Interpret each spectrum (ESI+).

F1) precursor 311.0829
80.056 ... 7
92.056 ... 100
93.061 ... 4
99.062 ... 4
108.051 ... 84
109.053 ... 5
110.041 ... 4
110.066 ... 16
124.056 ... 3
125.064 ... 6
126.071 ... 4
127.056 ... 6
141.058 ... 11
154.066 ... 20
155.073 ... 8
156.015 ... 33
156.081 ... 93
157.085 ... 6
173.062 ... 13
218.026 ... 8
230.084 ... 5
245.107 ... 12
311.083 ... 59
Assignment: By mass alone: 156.081 C11H10N+, 127.056 C10H7+. Eluted at 162 s.

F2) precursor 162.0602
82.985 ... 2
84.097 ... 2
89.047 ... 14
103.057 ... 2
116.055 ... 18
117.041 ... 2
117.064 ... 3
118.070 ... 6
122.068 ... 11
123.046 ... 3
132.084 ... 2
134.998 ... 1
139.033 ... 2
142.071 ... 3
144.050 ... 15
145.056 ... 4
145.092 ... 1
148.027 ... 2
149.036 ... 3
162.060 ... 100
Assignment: Neutral losses: H2O to 144.050, CH2O2 to 116.055. Eluted at 150 s.

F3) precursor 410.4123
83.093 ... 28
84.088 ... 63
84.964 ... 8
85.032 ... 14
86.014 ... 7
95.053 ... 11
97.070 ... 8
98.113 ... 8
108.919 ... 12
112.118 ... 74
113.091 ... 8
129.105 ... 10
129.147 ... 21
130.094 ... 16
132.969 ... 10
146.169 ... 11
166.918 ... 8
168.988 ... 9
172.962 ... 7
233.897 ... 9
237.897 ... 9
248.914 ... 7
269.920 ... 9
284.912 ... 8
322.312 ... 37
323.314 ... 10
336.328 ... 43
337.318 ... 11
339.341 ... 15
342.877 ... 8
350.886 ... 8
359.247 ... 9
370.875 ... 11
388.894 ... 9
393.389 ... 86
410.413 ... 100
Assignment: Ion formula C25H52N3O+; adduct and structure open. A better scan would help confirm this. Eluted at 183 s.

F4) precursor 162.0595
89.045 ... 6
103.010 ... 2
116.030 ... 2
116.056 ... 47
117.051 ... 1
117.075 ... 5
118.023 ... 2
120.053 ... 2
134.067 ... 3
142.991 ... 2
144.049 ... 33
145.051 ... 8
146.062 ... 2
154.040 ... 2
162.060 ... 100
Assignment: Ion formula C6H12NO2S+; adduct and structure open. A better scan would help confirm this. Eluted at 147 s.

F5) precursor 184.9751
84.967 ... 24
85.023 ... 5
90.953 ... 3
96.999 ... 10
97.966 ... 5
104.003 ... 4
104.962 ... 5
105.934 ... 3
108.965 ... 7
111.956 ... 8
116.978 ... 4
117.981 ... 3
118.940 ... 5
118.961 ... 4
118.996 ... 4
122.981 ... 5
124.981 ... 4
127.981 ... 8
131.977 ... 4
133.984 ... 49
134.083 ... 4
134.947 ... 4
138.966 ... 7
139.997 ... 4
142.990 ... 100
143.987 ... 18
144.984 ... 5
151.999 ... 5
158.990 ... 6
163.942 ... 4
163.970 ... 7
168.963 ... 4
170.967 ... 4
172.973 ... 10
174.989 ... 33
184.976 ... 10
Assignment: Likely inorganic or metal-containing ion. Eluted at 131 s.

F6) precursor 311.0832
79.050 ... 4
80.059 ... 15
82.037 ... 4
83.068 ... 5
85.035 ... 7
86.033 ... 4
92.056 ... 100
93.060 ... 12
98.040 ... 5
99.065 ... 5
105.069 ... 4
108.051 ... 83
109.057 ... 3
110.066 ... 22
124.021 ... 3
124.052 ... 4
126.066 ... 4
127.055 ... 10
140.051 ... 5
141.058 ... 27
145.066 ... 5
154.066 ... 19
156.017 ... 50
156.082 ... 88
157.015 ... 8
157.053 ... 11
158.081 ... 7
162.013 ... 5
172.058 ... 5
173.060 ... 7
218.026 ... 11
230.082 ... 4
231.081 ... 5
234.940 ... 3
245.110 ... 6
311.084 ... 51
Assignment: Likely Sulfadimethoxine, COc1cc(NS(=O)(=O)c2ccc(N)cc2)nc(OC)n1 (C12H14N4O4S, [M+H]+). Eluted at 160 s.

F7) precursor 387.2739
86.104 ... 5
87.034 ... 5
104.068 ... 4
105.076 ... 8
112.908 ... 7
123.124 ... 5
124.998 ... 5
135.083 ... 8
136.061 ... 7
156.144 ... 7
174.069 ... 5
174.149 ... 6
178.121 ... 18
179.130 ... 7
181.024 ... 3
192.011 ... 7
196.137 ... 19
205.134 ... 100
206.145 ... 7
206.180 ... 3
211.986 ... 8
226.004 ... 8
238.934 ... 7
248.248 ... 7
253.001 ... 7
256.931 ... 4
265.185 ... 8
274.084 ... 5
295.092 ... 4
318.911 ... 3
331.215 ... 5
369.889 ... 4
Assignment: Ion formula C20H36N4NaO2+; adduct and structure open. A better scan would help confirm this. Eluted at 164 s.
Assigned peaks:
- 331.215 C16H28N4NaO2+ loss of C4H8
- 179.130 C9H15N4+
- 178.121 C9H17NNaO+
- 174.149 C9H20NO2+

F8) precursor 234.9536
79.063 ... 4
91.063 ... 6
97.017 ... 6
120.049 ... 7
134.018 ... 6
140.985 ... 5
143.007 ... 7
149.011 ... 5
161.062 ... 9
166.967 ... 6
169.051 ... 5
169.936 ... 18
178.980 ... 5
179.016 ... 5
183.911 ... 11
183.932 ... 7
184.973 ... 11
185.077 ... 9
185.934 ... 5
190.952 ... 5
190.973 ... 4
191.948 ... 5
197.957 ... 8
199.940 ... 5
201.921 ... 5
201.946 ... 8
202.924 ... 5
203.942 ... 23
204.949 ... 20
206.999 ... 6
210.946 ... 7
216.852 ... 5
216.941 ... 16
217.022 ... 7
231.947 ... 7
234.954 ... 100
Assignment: Neutral losses: HNCO to 191.948. Eluted at 134 s.

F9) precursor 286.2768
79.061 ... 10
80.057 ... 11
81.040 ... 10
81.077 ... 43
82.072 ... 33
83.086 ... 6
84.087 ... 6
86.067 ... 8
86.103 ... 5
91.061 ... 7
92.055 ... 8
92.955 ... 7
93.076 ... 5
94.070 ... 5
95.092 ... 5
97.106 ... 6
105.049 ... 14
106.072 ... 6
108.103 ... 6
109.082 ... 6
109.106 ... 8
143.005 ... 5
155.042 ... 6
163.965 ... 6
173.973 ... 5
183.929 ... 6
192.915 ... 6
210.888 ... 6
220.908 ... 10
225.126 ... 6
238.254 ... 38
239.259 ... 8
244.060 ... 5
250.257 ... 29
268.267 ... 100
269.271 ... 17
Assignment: Tentative composition C17H36NO2+. A better scan would help confirm this. Eluted at 187 s.

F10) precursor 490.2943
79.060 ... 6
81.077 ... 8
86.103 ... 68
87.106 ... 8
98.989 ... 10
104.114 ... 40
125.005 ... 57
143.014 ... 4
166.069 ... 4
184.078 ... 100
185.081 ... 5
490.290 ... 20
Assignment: Tentative composition C24H45NO7P+. Some main peaks are unassigned, so the spectrum may be mixed. Eluted at 189 s.

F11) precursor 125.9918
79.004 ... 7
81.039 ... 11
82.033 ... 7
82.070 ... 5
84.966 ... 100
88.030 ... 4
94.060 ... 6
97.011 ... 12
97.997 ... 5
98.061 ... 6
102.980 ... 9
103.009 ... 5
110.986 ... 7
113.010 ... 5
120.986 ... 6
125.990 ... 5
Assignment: Likely inorganic or metal-containing ion. Eluted at 139 s.

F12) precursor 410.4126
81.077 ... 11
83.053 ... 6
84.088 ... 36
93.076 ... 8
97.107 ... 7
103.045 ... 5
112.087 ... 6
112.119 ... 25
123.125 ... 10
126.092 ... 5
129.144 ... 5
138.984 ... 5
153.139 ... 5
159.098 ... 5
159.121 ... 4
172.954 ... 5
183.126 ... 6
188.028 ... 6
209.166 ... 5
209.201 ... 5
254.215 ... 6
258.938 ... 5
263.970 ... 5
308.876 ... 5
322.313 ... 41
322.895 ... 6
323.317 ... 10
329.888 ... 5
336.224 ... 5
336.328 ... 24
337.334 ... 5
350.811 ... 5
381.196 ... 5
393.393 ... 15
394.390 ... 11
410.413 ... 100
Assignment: Tentative composition C25H52N3O+. Eluted at 184 s.

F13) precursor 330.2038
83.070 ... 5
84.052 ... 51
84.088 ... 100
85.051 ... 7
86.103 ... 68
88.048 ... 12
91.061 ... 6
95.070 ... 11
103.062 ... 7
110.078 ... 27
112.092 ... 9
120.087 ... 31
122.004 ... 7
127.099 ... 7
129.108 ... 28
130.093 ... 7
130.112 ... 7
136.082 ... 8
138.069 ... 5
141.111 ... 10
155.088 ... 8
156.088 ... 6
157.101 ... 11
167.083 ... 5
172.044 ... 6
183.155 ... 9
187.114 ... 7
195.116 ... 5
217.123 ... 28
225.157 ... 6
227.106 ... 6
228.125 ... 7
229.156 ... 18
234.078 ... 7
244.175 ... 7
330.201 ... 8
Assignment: Tentative composition C15H28N3O5+. This spectrum alone may not be enough to confirm it. Some main peaks are unassigned, so the spectrum may be mixed. Eluted at 141 s.

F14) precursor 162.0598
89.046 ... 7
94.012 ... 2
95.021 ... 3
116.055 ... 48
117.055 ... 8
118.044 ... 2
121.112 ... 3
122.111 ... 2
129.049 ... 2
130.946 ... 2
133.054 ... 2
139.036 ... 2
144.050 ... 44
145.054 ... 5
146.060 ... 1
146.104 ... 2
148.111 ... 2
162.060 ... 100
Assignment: Ion formula C6H12NO2S+; adduct and structure open. A better scan would help confirm this. Eluted at 149 s.

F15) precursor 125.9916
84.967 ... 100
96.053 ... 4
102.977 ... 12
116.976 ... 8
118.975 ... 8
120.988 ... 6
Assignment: Likely inorganic or metal-containing ion. Eluted at 185 s.

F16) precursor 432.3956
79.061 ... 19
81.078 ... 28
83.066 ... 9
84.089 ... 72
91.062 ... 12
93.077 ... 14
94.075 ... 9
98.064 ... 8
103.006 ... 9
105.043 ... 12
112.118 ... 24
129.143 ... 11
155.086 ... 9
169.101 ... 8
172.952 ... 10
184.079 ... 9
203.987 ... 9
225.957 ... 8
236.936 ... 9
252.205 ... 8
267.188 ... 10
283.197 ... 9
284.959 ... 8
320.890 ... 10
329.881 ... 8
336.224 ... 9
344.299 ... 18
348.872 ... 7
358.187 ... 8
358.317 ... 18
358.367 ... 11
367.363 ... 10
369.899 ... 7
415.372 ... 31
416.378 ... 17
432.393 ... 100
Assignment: Neutral losses: NH3 to 415.372. By mass alone: 155.086 C12H11+. Eluted at 179 s.

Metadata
Source: Mus musculus
Mass spectrometer: impact
Study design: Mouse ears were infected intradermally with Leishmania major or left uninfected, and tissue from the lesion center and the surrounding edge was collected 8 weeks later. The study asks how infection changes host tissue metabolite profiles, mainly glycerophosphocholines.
Preparation in this study: Tissue homogenized in 50% methanol (aqueous) then 3:1 dichloromethane:methanol (organic); UHPLC C8 column, water/acetonitrile with 0.1% formic acid; Bruker Maxis Impact HD QTOF, positive mode, data-dependent MS/MS.
Sample metadata: time: 8 weeks post-infection; extract: aqueous (50% methanol); material: ear tissue, lesion site or matched center; treatment: Leishmania major infection
Project: Leishmania major ear infection Apr 2017
Accession: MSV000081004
